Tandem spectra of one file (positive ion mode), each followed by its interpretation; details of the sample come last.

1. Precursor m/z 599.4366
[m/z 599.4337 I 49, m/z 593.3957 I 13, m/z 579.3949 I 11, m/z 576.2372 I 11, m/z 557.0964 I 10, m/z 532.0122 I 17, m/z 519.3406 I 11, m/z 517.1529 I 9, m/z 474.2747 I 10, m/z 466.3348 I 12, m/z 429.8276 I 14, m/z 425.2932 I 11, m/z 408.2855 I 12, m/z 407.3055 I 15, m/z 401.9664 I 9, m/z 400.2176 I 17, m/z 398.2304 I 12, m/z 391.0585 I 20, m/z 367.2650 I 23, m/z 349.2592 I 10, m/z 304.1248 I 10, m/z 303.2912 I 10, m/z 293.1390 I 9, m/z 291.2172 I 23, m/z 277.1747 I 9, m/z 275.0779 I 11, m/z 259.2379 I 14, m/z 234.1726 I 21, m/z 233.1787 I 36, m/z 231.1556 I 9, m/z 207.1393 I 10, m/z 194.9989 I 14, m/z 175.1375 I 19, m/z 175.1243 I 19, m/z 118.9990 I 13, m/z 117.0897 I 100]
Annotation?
Best ion formula, uncertain: C30H63O11+. A better scan would help confirm this. Some main peaks are unassigned, so the spectrum may be mixed. Elutes at 5.0 min.

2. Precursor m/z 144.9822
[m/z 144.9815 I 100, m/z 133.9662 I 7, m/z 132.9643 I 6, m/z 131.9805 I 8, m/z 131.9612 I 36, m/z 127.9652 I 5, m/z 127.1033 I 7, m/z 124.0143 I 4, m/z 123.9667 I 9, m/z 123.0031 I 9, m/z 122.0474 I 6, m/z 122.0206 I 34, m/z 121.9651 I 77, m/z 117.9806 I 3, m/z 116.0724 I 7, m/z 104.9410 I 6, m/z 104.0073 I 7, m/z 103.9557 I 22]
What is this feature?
Probably not a sample metabolite as such: iron adduct ion, FeC3H7NO2+. Elutes at 5.1 min.

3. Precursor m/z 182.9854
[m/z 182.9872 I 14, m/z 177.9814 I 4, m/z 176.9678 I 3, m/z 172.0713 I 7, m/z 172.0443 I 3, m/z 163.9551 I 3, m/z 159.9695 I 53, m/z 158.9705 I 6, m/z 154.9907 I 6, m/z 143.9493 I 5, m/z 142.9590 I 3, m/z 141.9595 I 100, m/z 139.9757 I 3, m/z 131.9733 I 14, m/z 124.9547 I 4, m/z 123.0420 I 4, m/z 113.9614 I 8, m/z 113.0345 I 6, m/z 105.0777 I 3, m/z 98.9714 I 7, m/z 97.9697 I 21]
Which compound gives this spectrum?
Likely inorganic or metal-containing ion. Elutes at 5.1 min.

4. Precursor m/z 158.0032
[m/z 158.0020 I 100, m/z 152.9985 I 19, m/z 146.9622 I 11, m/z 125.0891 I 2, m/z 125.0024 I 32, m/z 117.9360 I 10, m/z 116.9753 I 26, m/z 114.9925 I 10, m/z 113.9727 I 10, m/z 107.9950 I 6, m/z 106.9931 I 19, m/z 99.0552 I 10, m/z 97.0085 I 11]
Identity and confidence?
Likely inorganic or metal-containing ion. A better scan would help confirm this. Elutes at 5.1 min.

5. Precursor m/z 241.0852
[m/z 241.0870 I 100 "precursor", m/z 235.9731 I 1, m/z 225.1249 I 3, m/z 223.2076 I 3, m/z 223.1740 I 2, m/z 222.1865 I 2, m/z 212.2027 I 2, m/z 209.0546 I 2, m/z 208.8486 I 1, m/z 206.1642 I 2, m/z 197.0999 I 3, m/z 189.9877 I 2, m/z 186.0823 I 1, m/z 164.0407 I 3, m/z 163.0385 I 30 "C9H7O3+ loss of C6H6", m/z 159.9649 I 1, m/z 151.9417 I 2, m/z 126.9681 I 2, m/z 125.1319 I 3, m/z 123.1154 I 3, m/z 113.9658 I 3, m/z 109.1018 I 5, m/z 106.1164 I 1, m/z 106.0372 I 3, m/z 105.0334 I 27 "C7H5O+", m/z 99.1185 I 3, m/z 97.1045 I 2, m/z 85.1044 I 4, m/z 83.0842 I 3]
Best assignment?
Best ion formula, uncertain: C15H13O3+. Elutes at 5.1 min.

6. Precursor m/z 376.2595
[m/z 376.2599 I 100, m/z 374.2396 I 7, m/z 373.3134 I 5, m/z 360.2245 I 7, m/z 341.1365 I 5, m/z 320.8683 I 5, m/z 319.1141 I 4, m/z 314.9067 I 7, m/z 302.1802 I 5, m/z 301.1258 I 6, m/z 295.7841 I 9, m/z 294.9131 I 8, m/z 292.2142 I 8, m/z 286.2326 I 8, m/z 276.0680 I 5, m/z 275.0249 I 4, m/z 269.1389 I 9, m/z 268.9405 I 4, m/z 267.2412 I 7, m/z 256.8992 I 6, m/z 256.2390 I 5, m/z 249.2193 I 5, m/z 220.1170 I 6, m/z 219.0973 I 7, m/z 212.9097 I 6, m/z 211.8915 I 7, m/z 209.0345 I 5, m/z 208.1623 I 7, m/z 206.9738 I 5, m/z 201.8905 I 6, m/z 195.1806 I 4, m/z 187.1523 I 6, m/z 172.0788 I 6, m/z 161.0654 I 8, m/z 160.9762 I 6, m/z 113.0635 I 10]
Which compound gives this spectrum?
Best ion formula, uncertain: C21H34N3O3+. A better scan would help confirm this. Elutes at 5.0 min.

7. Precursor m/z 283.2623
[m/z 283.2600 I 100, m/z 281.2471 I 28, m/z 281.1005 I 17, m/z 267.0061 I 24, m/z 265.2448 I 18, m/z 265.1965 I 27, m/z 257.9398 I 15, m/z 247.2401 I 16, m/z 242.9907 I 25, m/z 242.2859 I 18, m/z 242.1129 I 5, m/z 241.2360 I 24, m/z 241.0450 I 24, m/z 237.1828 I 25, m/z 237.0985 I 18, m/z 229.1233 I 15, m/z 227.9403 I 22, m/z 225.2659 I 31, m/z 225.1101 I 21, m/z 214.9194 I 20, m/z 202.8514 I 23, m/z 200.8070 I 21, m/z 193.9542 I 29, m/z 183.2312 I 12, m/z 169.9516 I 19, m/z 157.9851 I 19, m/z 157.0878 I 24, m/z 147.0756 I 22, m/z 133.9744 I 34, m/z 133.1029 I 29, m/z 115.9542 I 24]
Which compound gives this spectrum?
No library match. Formula: undetermined. Losses from the precursor: 2 H2O to 247.2401. Elutes at 4.8 min.

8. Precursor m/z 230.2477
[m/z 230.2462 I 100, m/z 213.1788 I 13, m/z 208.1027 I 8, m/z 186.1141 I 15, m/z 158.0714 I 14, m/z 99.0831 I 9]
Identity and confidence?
Best ion formula, uncertain: C14H32NO+. Elutes at 4.9 min.

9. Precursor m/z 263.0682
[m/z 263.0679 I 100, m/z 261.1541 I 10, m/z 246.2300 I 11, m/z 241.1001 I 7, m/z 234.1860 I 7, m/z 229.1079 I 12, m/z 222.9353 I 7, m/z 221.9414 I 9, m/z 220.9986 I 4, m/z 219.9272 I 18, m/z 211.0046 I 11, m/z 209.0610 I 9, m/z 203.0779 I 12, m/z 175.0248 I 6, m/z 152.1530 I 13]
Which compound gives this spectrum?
Best ion formula, uncertain: C12H11N2O5+. A better scan would help confirm this. Elutes at 4.7 min.

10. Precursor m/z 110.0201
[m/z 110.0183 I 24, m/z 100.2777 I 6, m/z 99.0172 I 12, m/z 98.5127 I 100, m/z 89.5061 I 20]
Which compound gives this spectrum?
Probably not a sample metabolite as such: magnesium adduct ion, MgC2H7O2Na+. A better scan would help confirm this. Elutes at 5.0 min.

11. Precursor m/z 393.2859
[m/z 391.2038 I 5, m/z 377.2603 I 48, m/z 376.2593 I 100 "C21H34N3O3+ loss of NH3", m/z 371.0594 I 8, m/z 370.1996 I 5, m/z 369.1796 I 12, m/z 368.6855 I 8, m/z 368.1074 I 9, m/z 359.1982 I 10, m/z 355.1566 I 6, m/z 352.1519 I 7, m/z 351.9970 I 6, m/z 336.1264 I 7, m/z 333.2032 I 5, m/z 329.1876 I 8, m/z 328.8923 I 6, m/z 323.1617 I 8, m/z 303.1935 I 4, m/z 302.1825 I 4, m/z 295.1875 I 8, m/z 293.1819 I 8, m/z 285.1371 I 8, m/z 265.1364 I 4, m/z 251.0514 I 4, m/z 224.9818 I 7, m/z 224.2097 I 6, m/z 210.1326 I 6, m/z 191.1182 I 8 "C11H15N2O+", m/z 179.9805 I 9, m/z 167.0535 I 4, m/z 137.0779 I 8, m/z 127.1502 I 9]
Which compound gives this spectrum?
Tentatively CC(C)(C)C(=O)Nc1cc(NC(=O)C(C)(C)C)cc(NC(=O)C(C)(C)C)c1 (C21H33N3O3, [M+NH4]+). Likely class: Benzene and substituted derivatives. A better scan would help confirm this. Elutes at 5.0 min.
Candidates for C21H33N3O3 [M+NH4]+, with the chance of each: CC(C)(C)C(=O)Nc1cc(NC(=O)C(C)(C)C)cc(NC(=O)C(C)(C)C)c1, p=61% | N-[3,5-bis(2-methylbutanoylamino)phenyl]-2-methylbutanamide, CCC(C)C(=O)Nc1cc(NC(=O)C(C)CC)cc(NC(=O)C(C)CC)c1, p=4% | other, p=35%

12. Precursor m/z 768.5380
[m/z 394.2875 I 9, m/z 393.2851 I 37 "C21H37N4O3+", m/z 377.2629 I 21, m/z 376.2588 I 100 "C21H34N3O3+", m/z 302.1862 I 3]
Which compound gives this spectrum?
Best ion formula, uncertain: C42H70N7O6+. This ion alone may not settle the call. Elutes at 4.9 min.

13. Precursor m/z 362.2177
[m/z 362.2201 I 16 "precursor", m/z 345.1873 I 4, m/z 333.1828 I 4, m/z 321.1354 I 5, m/z 273.1701 I 11 "C14H25O5+ loss of C3H7NO2", m/z 238.1266 I 4, m/z 215.1245 I 12, m/z 209.0463 I 3, m/z 175.1007 I 3, m/z 114.0636 I 5, m/z 113.0602 I 100 "C6H9O2+", m/z 99.0451 I 11 "C5H7O2+"]
Best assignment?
Best ion formula, uncertain: C17H32NO7+. Elutes at 4.9 min.

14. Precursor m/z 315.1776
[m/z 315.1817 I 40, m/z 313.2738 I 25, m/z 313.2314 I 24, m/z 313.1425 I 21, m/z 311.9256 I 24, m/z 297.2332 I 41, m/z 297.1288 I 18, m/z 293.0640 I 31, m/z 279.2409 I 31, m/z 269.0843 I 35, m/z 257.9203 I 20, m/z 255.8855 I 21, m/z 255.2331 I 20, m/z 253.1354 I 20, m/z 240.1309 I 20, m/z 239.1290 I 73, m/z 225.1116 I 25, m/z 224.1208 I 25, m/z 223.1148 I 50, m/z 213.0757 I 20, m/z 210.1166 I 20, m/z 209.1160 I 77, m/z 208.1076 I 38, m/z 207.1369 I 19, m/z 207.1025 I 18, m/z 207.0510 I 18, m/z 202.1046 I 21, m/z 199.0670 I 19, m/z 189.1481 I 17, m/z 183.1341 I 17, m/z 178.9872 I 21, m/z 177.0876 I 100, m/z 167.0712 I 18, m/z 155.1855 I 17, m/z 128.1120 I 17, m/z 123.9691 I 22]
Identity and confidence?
Best ion formula, uncertain: C12H23N6O4+. A better scan would help confirm this. Elutes at 5.0 min.

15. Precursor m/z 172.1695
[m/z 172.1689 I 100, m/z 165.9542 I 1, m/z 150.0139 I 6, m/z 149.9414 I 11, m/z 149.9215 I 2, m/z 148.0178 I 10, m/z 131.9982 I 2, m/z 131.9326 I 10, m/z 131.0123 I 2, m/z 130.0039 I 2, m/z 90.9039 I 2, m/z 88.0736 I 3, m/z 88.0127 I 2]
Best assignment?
Best ion formula, uncertain: C10H22NO+. Elutes at 4.8 min.

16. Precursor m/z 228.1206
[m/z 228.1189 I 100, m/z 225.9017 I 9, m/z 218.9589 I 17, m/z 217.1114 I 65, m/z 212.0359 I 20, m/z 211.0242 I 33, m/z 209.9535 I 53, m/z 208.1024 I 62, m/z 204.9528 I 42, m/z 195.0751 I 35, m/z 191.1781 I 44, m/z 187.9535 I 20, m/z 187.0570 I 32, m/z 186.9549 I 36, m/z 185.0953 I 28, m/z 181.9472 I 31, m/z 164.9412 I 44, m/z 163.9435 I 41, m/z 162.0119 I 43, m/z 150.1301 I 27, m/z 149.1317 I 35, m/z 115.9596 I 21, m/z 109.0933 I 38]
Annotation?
Best ion formula, uncertain: C9H19NNaO4+. This ion alone may not settle the call. Some main peaks are unassigned, so the spectrum may be mixed. Elutes at 4.9 min.

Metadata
Species: Homo sapiens
Acquired on: maXis
Preparation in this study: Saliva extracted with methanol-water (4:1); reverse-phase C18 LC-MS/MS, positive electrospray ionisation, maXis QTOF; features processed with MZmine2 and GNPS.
Material: saliva
Clinical group: severe dental caries
Dentition stage: Mixed
Method: C18 reverse phase, ESI positive, maXis
Extract: methanol-water (4:1)
Study: Children Saliva
Keywords: Saliva Childhood Caries Health
